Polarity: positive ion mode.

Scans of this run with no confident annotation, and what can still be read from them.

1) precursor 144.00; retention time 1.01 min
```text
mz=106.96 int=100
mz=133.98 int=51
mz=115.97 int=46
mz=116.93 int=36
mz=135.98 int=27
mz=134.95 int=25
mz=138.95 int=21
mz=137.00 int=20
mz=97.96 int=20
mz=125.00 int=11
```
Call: Reads as inorganic or metal-containing ion. Estimated probability 0.80.

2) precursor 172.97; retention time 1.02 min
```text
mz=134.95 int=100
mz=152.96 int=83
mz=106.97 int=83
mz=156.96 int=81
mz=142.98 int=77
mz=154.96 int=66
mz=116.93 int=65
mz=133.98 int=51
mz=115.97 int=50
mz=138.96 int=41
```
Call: Reads as inorganic or metal-containing ion. Estimated probability 0.65.

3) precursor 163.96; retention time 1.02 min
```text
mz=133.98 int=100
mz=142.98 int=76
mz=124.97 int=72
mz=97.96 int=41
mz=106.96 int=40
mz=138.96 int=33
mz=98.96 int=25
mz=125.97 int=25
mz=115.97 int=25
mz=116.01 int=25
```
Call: Reads as inorganic or metal-containing ion. Estimated probability 0.65.

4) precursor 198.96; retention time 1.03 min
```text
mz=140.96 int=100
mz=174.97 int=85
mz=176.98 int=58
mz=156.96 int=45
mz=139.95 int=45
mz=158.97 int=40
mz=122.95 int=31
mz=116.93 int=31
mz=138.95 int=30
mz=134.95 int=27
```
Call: Reads as inorganic or metal-containing ion. Estimated probability 0.80.

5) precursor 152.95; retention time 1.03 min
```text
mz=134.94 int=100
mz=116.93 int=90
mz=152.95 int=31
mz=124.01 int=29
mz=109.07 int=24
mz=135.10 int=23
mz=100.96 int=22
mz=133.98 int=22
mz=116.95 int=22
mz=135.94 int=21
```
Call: Reads as inorganic or metal-containing ion. Estimated probability 0.65.

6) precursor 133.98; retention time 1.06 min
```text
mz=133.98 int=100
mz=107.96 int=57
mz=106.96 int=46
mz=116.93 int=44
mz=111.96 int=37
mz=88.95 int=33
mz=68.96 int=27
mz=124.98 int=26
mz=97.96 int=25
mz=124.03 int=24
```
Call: Reads as inorganic or metal-containing ion. Estimated probability 0.65.

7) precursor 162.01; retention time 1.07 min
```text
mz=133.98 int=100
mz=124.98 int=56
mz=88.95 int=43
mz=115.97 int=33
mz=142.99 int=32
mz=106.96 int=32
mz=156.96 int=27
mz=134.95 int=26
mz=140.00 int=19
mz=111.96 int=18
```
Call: Reads as inorganic or metal-containing ion. Estimated probability 0.65.

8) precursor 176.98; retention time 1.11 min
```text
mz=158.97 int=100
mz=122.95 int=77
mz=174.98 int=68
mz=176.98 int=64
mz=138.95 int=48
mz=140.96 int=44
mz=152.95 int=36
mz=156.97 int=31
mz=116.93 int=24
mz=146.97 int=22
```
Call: Reads as inorganic or metal-containing ion. Estimated probability 0.65.

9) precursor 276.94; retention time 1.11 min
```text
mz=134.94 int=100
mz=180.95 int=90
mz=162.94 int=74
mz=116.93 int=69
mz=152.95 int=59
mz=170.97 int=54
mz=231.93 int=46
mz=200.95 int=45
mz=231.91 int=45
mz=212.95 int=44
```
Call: Reads as inorganic or metal-containing ion. Estimated probability 0.65.

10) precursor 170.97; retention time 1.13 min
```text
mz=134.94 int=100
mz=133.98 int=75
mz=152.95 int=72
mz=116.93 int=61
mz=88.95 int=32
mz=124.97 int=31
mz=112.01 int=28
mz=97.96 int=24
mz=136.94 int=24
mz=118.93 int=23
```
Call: Reads as inorganic or metal-containing ion. Estimated probability 0.80.

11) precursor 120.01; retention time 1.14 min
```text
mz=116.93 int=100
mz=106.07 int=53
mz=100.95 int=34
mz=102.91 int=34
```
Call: Reads as inorganic or metal-containing ion. This scan alone may not settle the call. Estimated probability 0.78.

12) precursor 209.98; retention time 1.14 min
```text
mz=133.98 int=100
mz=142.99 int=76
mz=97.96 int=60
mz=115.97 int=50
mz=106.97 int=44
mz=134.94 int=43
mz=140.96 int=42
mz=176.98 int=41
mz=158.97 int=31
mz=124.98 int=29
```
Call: Reads as inorganic or metal-containing ion. Estimated probability 0.65.

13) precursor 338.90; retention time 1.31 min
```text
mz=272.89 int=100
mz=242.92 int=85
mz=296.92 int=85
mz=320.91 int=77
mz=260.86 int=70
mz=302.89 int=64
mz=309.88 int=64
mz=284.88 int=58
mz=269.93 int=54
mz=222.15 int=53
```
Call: Reads as inorganic or metal-containing ion. Estimated probability 0.65.

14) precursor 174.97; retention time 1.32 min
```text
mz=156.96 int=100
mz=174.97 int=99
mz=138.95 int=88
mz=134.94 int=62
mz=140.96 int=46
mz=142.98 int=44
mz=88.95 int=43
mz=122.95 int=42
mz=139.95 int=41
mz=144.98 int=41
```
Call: Reads as inorganic or metal-containing ion. Estimated probability 0.65.

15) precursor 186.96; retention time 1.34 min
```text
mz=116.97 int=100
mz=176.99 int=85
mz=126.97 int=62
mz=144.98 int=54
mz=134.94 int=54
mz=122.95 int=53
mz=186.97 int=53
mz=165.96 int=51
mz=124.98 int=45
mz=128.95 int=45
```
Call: Reads as inorganic or metal-containing ion. Estimated probability 0.65.

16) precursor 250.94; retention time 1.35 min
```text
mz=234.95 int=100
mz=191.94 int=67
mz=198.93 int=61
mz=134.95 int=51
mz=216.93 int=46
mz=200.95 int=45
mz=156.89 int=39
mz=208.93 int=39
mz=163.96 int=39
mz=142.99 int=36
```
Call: Reads as inorganic or metal-containing ion. Estimated probability 0.65.

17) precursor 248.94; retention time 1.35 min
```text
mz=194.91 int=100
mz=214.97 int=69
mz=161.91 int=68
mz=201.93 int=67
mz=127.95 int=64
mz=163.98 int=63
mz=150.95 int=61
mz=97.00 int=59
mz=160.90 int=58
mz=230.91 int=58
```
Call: Reads as inorganic or metal-containing ion. Estimated probability 0.65.

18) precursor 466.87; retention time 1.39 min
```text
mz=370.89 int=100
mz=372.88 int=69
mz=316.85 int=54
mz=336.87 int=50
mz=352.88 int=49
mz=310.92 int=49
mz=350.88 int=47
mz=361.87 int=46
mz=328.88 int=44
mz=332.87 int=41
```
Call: Reads as inorganic or metal-containing ion. Estimated probability 0.65.

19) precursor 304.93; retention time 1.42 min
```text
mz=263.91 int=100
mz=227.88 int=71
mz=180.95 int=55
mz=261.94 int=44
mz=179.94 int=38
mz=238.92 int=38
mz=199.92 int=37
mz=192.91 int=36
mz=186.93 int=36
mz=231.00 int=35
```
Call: Reads as inorganic or metal-containing ion. Estimated probability 0.65.

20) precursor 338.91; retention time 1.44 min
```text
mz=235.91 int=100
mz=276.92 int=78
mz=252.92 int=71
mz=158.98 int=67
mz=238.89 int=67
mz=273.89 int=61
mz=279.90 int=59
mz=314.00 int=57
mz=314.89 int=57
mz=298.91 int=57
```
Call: Reads as inorganic or metal-containing ion. Estimated probability 0.65.

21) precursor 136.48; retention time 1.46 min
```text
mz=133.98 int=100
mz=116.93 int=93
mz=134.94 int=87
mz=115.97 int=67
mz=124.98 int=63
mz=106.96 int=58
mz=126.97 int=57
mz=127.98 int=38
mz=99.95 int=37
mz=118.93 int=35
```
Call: Reads as inorganic or metal-containing ion. This scan alone may not settle the call. Estimated probability 0.69.

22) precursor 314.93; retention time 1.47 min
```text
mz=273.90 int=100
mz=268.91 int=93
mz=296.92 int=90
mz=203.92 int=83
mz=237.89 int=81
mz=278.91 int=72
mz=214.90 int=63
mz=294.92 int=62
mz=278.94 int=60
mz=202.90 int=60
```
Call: Reads as inorganic or metal-containing ion. Estimated probability 0.65.

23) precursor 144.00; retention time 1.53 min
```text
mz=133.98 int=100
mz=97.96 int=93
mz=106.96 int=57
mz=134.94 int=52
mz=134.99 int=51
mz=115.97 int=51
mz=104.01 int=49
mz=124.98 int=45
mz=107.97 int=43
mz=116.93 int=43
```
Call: Reads as inorganic or metal-containing ion. Estimated probability 0.65.

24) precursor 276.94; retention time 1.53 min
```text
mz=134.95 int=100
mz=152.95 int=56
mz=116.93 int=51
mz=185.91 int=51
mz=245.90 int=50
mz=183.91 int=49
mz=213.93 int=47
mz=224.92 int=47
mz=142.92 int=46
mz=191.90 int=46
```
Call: Reads as inorganic or metal-containing ion. Estimated probability 0.65.

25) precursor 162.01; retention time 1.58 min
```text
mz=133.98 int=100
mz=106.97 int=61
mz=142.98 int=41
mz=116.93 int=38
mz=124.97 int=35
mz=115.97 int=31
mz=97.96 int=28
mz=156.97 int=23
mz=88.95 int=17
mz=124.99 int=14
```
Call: Reads as inorganic or metal-containing ion. Estimated probability 0.65.

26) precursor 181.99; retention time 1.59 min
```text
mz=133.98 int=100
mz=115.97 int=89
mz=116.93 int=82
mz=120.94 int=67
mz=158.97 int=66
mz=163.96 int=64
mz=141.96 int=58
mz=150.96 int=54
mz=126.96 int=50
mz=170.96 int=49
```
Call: Reads as inorganic or metal-containing ion. Estimated probability 0.65.

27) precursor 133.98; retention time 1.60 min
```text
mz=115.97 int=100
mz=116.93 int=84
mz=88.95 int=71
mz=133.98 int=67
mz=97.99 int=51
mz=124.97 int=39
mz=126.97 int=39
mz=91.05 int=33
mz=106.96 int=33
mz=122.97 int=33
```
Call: Reads as inorganic or metal-containing ion. Estimated probability 0.65.

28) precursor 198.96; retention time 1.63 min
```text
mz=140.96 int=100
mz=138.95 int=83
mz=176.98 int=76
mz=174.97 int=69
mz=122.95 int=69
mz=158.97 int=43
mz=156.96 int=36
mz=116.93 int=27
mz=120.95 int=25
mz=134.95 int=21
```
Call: Reads as inorganic or metal-containing ion. Estimated probability 0.80.

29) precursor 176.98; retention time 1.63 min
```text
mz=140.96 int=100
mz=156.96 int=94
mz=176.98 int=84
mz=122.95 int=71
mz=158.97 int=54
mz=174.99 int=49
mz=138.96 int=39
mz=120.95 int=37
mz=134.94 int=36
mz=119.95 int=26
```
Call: Reads as inorganic or metal-containing ion. Estimated probability 0.65.

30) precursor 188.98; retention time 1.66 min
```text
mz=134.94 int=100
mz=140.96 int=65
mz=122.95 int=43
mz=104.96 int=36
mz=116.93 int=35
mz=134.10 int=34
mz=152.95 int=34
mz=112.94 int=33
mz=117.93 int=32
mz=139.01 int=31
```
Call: Reads as inorganic or metal-containing ion. Estimated probability 0.65.

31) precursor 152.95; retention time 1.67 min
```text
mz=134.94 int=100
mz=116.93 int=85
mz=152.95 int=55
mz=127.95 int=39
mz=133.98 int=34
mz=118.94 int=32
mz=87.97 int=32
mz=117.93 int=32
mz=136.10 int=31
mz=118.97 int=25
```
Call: Reads as inorganic or metal-containing ion. Estimated probability 0.65.

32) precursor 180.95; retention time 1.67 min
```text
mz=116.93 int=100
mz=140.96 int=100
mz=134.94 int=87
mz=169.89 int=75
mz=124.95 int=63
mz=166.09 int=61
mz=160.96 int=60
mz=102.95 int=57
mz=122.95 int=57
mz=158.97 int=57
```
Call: Reads as inorganic or metal-containing ion. Estimated probability 0.65.

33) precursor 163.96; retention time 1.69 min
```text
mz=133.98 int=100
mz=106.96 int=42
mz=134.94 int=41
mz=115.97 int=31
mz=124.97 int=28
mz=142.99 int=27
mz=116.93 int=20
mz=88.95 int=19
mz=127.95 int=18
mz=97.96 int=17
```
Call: Reads as inorganic or metal-containing ion. Estimated probability 0.80.

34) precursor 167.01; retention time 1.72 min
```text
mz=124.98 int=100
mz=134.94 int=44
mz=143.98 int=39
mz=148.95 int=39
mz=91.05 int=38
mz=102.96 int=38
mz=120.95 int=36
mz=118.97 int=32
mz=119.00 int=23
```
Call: Reads as inorganic or metal-containing ion. Estimated probability 0.65.
